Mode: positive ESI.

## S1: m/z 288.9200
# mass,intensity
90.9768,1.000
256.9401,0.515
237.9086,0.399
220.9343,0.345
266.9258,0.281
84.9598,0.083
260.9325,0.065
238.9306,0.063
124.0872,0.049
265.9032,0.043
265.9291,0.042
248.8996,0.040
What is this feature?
Likely inorganic or metal-containing ion. Confidence 0.80. Elutes at 897 s.

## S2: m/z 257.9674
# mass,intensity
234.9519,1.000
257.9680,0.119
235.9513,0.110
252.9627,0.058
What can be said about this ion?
Likely inorganic or metal-containing ion. Confidence 0.80. Elutes at 897 s.

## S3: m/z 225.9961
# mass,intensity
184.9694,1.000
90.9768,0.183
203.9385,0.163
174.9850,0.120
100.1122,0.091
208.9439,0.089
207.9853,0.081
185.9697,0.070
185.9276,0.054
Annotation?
Likely inorganic or metal-containing ion. Confidence 0.80. Elutes at 898 s.

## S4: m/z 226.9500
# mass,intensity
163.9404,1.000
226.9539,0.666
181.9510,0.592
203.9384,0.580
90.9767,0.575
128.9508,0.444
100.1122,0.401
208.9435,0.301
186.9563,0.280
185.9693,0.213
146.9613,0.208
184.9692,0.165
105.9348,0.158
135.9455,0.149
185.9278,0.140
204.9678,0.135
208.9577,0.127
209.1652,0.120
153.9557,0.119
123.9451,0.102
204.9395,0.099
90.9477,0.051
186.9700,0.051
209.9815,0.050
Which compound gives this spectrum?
Likely inorganic or metal-containing ion. Confidence 0.80. Elutes at 898 s.

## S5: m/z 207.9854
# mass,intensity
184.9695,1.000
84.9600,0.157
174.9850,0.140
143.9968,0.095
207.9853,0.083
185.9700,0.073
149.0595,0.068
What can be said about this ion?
Likely inorganic or metal-containing ion. Confidence 0.80. Elutes at 900 s.

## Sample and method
Acquired on: Q Exactive
Sample: method: positive mode; run type: blank
Dataset: Marine DOM Hawaii K-Bay Survey
Tags: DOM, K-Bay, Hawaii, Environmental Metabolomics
